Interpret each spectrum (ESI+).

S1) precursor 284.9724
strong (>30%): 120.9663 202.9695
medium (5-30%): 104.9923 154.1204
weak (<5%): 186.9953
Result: Likely inorganic or metal-containing ion.

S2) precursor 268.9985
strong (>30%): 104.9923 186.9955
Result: Reads as salt cluster ion (C6H9O6Na4+).

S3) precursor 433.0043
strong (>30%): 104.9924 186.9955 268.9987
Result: Reads as salt cluster ion (C10H15O10Na6+).

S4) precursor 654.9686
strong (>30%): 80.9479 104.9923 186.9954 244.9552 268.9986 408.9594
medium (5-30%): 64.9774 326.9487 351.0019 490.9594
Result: Reads as salt cluster ion (C14H21O14ClNa9+).

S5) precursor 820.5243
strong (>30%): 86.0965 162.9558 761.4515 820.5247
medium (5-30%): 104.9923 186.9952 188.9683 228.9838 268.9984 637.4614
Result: Neutral losses: C3H9N to 761.4515. Fragments with one fitting formula: 86.0965 C5H12N+. Often a marker: 86.0965 (leucine or isoleucine immonium); isomers are possible.

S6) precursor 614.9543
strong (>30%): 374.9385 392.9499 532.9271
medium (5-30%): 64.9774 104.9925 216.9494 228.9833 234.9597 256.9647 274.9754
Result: Likely inorganic or metal-containing ion.

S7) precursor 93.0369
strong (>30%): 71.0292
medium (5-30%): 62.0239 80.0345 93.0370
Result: Tentative composition C3H9OS+. Some main peaks are unassigned, so the spectrum may be mixed.

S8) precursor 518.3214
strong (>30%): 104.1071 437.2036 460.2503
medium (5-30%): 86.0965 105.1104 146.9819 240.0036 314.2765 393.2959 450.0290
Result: Fragment formulas: 146.9819 C2H5NaO4P+, 104.1071 C5H14NO+. Ion formula C24H50NNaO7P+; adduct and structure open. Some main peaks are unassigned, so the spectrum may be mixed.

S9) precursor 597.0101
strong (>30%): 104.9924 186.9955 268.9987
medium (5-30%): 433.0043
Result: Reads as salt cluster ion (C14H21O14Na8+).

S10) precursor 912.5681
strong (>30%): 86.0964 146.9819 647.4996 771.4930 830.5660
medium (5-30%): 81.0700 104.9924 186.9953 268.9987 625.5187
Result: Fragments with one fitting formula: 86.0964 C5H12N+, 81.0700 C6H9+. Often a marker: 86.0964 (leucine or isoleucine immonium); isomers are possible.

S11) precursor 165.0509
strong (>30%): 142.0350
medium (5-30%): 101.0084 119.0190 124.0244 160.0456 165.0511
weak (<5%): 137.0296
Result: Reads as magnesium adduct ion (MgC6H9N2O2+).

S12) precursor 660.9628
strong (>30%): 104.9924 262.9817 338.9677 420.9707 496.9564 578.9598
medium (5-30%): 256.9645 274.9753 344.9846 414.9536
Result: Likely inorganic or metal-containing ion.

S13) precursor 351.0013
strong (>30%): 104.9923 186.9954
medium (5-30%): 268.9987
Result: Reads as salt cluster ion (C8H12O8Na5+).

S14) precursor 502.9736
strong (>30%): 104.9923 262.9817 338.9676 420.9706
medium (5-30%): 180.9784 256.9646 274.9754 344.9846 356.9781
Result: Likely inorganic or metal-containing ion.

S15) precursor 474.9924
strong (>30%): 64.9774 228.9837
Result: Likely inorganic or metal-containing ion.

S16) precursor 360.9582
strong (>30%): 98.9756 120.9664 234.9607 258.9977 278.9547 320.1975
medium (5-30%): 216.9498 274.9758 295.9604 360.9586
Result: Likely inorganic or metal-containing ion.

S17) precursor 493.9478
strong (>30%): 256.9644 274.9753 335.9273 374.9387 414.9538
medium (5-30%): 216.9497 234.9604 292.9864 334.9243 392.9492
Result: Likely inorganic or metal-containing ion.

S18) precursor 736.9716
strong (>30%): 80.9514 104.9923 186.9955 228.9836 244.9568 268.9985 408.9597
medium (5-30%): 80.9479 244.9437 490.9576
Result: Reads as salt cluster ion (C16H24O16ClNa10+).

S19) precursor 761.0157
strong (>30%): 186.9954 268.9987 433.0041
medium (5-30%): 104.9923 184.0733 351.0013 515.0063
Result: Reads as salt cluster ion (C18H27O18Na10+).

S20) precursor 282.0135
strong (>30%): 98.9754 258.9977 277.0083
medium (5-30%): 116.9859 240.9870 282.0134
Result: Reads as calcium adduct ion (CaC6H12NO9+).

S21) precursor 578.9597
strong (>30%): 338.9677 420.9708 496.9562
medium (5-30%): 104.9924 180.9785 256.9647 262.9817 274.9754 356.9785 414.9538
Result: Likely inorganic or metal-containing ion.

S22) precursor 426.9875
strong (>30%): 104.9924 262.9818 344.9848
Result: Likely inorganic or metal-containing ion.

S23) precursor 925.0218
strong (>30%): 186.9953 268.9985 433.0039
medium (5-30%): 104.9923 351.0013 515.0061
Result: Reads as salt cluster ion (C22H33O22Na12+).

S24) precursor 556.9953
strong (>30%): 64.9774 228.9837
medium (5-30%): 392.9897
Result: Likely inorganic or metal-containing ion.

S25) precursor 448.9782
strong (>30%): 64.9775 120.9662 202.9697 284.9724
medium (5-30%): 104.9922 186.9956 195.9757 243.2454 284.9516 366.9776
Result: Likely inorganic or metal-containing ion.

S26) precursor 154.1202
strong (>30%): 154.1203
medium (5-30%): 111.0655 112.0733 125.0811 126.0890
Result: Main product ions: 126.0890 C5H13NNaO+, 112.0733 C4H11NNaO+. Tentative composition C7H17NNaO+.
Candidates for C7H17NO [M+Na]+, with the chance of each: N,N-diethylpropan-2-amine oxide, CC[N+]([O-])(CC)C(C)C (29%); N,N-diethylpropan-1-amine oxide, CCC[N+]([O-])(CC)CC (in silico) (7%); none of these (64%)

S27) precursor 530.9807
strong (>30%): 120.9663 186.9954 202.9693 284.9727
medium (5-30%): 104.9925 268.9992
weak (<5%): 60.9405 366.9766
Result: Likely inorganic or metal-containing ion.

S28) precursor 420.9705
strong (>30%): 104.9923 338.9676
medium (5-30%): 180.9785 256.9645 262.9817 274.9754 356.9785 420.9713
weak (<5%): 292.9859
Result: Likely inorganic or metal-containing ion.

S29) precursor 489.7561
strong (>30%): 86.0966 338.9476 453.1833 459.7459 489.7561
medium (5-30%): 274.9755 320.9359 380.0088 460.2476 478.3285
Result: Neutral losses: CH2O to 459.7459. Fragments with one fitting formula: 86.0966 C5H12N+. Often a marker: 86.0966 (leucine or isoleucine immonium); isomers are possible.

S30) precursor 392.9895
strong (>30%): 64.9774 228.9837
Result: Likely inorganic or metal-containing ion.

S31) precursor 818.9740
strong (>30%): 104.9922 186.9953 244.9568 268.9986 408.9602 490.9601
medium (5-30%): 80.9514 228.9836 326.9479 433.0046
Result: Reads as salt cluster ion (C18H27O18ClNa11+).

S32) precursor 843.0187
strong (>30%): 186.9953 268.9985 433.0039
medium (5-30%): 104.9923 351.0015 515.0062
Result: Reads as salt cluster ion (C20H30O20Na11+).

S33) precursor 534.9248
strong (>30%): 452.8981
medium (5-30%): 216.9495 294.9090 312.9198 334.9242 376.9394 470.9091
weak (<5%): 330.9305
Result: Likely inorganic or metal-containing ion.

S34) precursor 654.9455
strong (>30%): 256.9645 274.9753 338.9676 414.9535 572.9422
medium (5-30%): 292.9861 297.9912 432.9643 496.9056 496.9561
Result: Likely inorganic or metal-containing ion.
